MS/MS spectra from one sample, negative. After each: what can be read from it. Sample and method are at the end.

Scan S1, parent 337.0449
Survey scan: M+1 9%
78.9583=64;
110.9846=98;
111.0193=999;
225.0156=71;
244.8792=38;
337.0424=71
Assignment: [M-H]- of C10H15N2O9P; best candidate, uncertain: COP(=O)(O)OCC1OC(n2ccc(=O)[nH]c2=O)C(O)C1O. Likely class: Pyrimidine nucleotides. Retention time: 326 s. Collision energy 35.
Peak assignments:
- 337.0424 precursor
- 225.0156 C6H10O7P-
- 111.0193 C4H3N2O2-
- 110.9846 CH4O4P-
- 78.9583 O3P-
Structure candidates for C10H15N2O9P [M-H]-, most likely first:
- 0.66 COP(=O)(O)OCC1OC(n2ccc(=O)[nH]c2=O)C(O)C1O
- 0.34 not listed

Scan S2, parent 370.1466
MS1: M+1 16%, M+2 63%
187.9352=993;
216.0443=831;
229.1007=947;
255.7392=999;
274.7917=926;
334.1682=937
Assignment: Ion formula C18H26Cl2N3O-; adduct and structure open. This ion alone may not settle the call. Much of the strong signal is not assigned to this ion. Retention time: 327 s. Collision energy 35.

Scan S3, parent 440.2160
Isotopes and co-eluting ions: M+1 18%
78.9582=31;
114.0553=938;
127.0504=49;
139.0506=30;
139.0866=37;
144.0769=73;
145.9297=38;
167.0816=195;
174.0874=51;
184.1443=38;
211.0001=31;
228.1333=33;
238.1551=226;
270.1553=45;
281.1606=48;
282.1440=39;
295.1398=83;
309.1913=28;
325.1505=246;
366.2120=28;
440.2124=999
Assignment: Ion formula probably C19H30N5O7-. Retention time: 303 s. Collision energy 35.
Peak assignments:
- 440.2124 precursor
- 325.1505 C14H21N4O5-
- 295.1398 C13H19N4O4-
- 282.1440 C13H20N3O4-
- 281.1606 C13H21N4O3-
- 238.1551 C12H20N3O2-
- 184.1443 C9H18N3O-
- 174.0874 C6H12N3O3-
- 167.0816 C8H11N2O2-
- 144.0769 C5H10N3O2-
- 127.0504 C5H7N2O2-
- 114.0553 C5H8NO2-

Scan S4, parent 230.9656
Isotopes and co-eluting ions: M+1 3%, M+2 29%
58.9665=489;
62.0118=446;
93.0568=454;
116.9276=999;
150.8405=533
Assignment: Reads as inorganic or metal-containing ion. Retention time: 341 s. Collision energy 35.

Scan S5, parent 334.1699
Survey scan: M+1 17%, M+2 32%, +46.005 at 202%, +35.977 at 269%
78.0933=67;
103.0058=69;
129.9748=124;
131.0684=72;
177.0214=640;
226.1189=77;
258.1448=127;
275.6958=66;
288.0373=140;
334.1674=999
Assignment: [M-H]- of C18H26ClN3O; best candidate, uncertain: Hydroxychloroquine, CCN(CCO)CCCC(C)Nc1ccnc2cc(Cl)ccc12. Retention time: 333 s. Collision energy 35.
Peak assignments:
- 334.1674 precursor
- 177.0214 C9H6ClN2-
- 103.0058 C3H4ClN2-
Structure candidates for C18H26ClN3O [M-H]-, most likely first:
- 0.62 Hydroxychloroquine, CCN(CCO)CCCC(C)Nc1ccnc2cc(Cl)ccc12
- 0.38 not listed

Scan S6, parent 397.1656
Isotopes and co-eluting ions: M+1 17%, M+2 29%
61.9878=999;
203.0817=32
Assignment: Formula candidates: C15H29N2O8S- (score 0.71, explains 73%). Retention time: 327 s. Collision energy 35.

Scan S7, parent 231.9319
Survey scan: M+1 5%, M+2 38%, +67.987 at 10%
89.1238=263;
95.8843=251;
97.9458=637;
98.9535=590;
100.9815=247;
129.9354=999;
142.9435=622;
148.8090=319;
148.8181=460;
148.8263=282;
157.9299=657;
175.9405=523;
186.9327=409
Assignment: Reads as inorganic or metal-containing ion. Retention time: 341 s. Collision energy 35.

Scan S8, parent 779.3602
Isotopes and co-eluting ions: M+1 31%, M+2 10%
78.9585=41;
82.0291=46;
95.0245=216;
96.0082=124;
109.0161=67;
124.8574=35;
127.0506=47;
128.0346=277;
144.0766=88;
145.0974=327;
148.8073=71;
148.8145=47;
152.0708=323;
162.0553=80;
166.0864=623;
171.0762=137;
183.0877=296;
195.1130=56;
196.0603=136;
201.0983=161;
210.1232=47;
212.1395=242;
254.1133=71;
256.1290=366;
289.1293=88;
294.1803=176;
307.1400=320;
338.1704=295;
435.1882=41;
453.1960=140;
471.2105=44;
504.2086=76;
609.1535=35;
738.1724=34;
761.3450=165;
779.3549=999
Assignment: Mass differences fit H2O to 761.3450. Retention time: 315 s. Collision energy 35.

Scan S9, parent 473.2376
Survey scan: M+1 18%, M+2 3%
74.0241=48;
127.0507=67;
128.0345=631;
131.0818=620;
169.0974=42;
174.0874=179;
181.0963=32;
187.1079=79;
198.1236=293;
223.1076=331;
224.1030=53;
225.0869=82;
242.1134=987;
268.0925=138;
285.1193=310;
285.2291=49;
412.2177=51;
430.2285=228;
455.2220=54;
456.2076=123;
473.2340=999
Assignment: Mass differences fit NH3 to 456.2076, HNCO to 430.2285. Retention time: 303 s. Collision energy 35.

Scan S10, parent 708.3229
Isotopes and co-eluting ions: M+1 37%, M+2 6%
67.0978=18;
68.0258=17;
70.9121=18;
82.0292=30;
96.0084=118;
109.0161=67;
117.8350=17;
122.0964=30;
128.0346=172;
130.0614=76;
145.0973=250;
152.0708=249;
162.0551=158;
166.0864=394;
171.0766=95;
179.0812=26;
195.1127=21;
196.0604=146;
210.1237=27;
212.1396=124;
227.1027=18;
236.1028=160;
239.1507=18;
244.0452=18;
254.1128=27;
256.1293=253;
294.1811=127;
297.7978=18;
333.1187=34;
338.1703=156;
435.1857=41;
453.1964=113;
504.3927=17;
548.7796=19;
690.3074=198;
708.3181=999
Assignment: Mass differences fit H2O to 690.3074. Retention time: 306 s. Collision energy 35.

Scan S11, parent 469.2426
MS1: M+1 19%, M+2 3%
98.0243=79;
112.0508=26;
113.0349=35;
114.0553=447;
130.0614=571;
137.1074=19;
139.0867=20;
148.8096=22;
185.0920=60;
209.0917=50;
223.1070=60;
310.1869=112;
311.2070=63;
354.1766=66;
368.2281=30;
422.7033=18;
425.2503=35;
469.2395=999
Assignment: Unassigned. Retention time: 305 s. Collision energy 35.

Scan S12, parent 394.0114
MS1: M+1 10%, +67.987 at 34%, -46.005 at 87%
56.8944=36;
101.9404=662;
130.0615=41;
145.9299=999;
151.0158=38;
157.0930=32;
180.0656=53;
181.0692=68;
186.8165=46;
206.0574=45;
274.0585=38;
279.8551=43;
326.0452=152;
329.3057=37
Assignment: Reads as inorganic or metal-containing ion. Retention time: 332 s. Collision energy 35.

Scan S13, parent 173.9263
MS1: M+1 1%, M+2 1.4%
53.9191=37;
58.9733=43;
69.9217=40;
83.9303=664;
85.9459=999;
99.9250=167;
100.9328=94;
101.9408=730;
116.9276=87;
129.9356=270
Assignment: Reads as inorganic or metal-containing ion. Retention time: 318 s. Collision energy 35.

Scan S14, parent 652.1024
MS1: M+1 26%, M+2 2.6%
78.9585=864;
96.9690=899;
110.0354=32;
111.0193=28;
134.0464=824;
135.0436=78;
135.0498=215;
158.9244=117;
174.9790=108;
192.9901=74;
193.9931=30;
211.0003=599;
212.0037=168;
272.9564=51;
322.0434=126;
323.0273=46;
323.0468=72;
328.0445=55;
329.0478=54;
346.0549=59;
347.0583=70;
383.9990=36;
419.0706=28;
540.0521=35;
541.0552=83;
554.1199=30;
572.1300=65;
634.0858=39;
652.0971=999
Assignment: Tentatively Nc1ccn(C2OC(CO)C(OP(=O)(O)OP(=O)(O)OCC3OC(n4cnc5c(N)ncnc54)C(O)C3O)C2O)c(=O)n1 or a related isomer (C19H26N8O14P2, [M-H]-). Likely class: Pyrimidine nucleotides. What was isolated is the M+1 isotope of that ion. Retention time: 341 s. Collision energy 35.

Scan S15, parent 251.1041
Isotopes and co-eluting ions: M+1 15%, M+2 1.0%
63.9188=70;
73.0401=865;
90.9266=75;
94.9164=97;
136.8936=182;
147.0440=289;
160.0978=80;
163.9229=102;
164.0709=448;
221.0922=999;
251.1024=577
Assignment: Likely Ser-phe, NC(CO)C(=O)NC(Cc1ccccc1)C(=O)O or a close isomer (C12H16N2O4, [M-H]-). Retention time: 315 s. Collision energy 35.
Peak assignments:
- 251.1024 precursor
- 221.0922 C11H13N2O3- loss of CH2O
- 164.0709 C9H10NO2- loss of C3H5NO2
- 147.0440 C9H7O2-
- 73.0401 C2H5N2O-
Structure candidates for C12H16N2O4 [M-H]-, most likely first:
- 0.87 Ser-phe, NC(CO)C(=O)NC(Cc1ccccc1)C(=O)O
- 0.13 not listed

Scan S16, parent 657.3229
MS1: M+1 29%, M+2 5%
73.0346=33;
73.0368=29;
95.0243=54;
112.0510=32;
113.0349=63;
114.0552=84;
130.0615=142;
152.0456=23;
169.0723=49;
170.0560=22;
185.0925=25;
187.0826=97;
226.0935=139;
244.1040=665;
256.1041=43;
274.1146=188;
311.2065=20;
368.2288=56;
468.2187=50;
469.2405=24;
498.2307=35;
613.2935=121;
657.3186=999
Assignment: Not annotated. Retention time: 313 s. Collision energy 35.

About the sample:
Source: Homo sapiens
Mass spectrometer: Thermo Fusion Tribrid Orbitrap
Treatment: before FMT-AID
Material: colon biopsy
Clinical group: ulcerative colitis
Sample: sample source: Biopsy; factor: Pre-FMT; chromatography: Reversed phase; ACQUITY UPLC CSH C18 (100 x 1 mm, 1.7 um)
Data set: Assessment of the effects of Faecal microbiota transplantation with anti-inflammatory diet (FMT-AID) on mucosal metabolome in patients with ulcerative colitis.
